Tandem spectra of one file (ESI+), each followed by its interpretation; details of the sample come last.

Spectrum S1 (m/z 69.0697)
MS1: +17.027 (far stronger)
> 41.039 100 <C3H5+ (loss of C2H4)>
> 50.855 38
> 59.044 30
> 63.391 30
> 69.070 44 <C5H9+ precursor>
Best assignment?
Ion formula probably C5H9+. Possibly formed in the source. Elutes at 332 s. Energy setting: 50.

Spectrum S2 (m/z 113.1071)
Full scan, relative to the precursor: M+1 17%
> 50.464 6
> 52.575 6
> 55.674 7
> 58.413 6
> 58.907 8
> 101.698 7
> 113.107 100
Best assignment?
Ion formula C6H13N2+; adduct and structure open. This scan alone may not settle the call. Elutes at 332 s. Energy setting: 50.

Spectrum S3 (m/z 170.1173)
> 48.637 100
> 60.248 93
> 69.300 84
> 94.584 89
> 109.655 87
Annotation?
Ion formula probably C9H16NO2+. This scan alone may not settle the call. Much of the strong signal is not assigned to this ion. Elutes at 333 s. Energy setting: 50.

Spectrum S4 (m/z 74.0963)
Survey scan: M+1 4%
> 46.065 12 <C2H8N+ (loss of C2H4)>
> 57.070 4 <C4H9+ (loss of NH3)>
> 59.946 2
> 70.080 2
> 74.096 100 <C4H12N+ precursor>
Identity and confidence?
Ion formula C4H12N+; adduct and structure open. Class: Organonitrogen compounds. Elutes at 333 s. Energy setting: 50.

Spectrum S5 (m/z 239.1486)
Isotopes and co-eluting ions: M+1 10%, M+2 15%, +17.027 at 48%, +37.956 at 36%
> 66.205 17
> 77.134 18
> 81.872 17
> 89.060 100 <C4H9O2+>
> 119.606 17
> 209.564 19
Which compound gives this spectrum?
C10H23O6+; most likely C10H22O6 as [M+H]+. No structure assigned. This scan alone may not settle the call. Elutes at 333 s. Energy setting: 50.
Structure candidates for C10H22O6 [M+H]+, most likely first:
pentaethylene glycol, OCCOCCOCCOCCOCCO 0.41
COCC(O)COCCOCCOCCO 0.03
not listed 0.56

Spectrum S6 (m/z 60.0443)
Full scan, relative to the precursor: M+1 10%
> 42.034 1
> 43.018 38 <C2H3O+ (loss of NH3)>
> 60.044 100 <C2H6NO+ precursor>
Annotation?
Ion formula C2H6NO+; adduct and structure open. Elutes at 333 s. Energy setting: 50.

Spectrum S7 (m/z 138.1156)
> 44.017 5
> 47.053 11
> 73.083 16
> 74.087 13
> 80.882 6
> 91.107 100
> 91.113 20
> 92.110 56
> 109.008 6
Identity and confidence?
Losses from the precursor: CH2O2 to 92.110, C3H9NO2 to 47.053. Elutes at 333 s. Energy setting: 50.

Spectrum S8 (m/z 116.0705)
> 57.033 13 <C3H5O+ (loss of C2H5NO)>
> 70.065 100 <C4H8N+ (loss of CH2O2)>
> 98.071 45
> 116.072 25 <C5H10NO2+ precursor>
Annotation?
C5H10NO2+; most likely C5H9NO2 as [M+H]+. No structure assigned. Class: Carboxylic acids and derivatives. The spectrum may be mixed. Elutes at 333 s. Energy setting: 50.
Structure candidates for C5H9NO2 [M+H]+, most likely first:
Proline, O=C(O)C1CCCN1 0.37
Allylglycine, C=CCC(N)C(=O)O 0.04
not listed 0.59

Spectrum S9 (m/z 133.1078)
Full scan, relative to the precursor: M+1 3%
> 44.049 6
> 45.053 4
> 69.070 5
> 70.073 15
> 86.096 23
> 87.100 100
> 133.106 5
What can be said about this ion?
Fragments with one fitting formula: 86.096 C5H12N+, 44.049 C2H6N+. Possible markers: 86.096 (leucine or isoleucine immonium). Elutes at 334 s. Energy setting: 50.

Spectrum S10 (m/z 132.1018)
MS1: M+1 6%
> 44.049 6 <C2H6N+ (loss of C4H8O2)>
> 69.070 14 <C5H9+ (loss of CH5NO2)>
> 86.096 100 <C5H12N+ (loss of CH2O2)>
> 132.102 6 <C6H14NO2+ precursor>
What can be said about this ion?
[M+H]+ of C6H13NO2; probably Leucine, CC(C)CC(N)C(=O)O or a near isomer. Class: Carboxylic acids and derivatives. Elutes at 334 s. Energy setting: 50.
Structure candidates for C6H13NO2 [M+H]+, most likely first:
Leucine, CC(C)CC(N)C(=O)O 0.82
not listed 0.18

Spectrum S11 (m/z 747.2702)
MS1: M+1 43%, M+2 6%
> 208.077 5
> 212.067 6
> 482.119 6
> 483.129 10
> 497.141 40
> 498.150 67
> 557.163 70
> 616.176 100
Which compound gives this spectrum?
Ranked ion formulas (unconfirmed): C34H43N4O15+ 0.10. Elutes at 334 s. Energy setting: 50.

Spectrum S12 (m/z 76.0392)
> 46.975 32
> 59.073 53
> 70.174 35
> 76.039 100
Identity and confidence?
Ion formula C2H6NO2+; adduct and structure open. This scan alone may not settle the call. Elutes at 334 s. Energy setting: 50.

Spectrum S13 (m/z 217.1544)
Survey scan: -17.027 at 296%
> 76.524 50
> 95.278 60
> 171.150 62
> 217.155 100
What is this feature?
Ion formula C10H21N2O3+; adduct and structure open. This scan alone may not settle the call. Elutes at 334 s. Energy setting: 50.

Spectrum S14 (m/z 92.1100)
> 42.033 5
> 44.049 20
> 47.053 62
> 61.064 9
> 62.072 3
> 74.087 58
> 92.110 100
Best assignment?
Losses from the precursor: C2H7N to 47.053. Elutes at 335 s. Energy setting: 50.

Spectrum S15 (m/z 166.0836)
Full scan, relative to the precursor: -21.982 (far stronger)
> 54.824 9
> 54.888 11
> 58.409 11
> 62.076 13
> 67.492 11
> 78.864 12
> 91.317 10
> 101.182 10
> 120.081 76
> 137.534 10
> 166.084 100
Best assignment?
Ion formula C7H13NNaO2+; adduct and structure open. This ion alone may not settle the call. Elutes at 335 s. Energy setting: 50.

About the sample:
Organism: Homo sapiens (uninfected)
MS platform: Thermo Orbitrap Exploris 240
Sample: time: 8 h; treatment: vehicle (DMSO); material: red blood cells; health: uninfected; chromatography: HILIC; Atlantis Premier BEH Z-HILIC (100 x 2.1mm, 1.7um)
Data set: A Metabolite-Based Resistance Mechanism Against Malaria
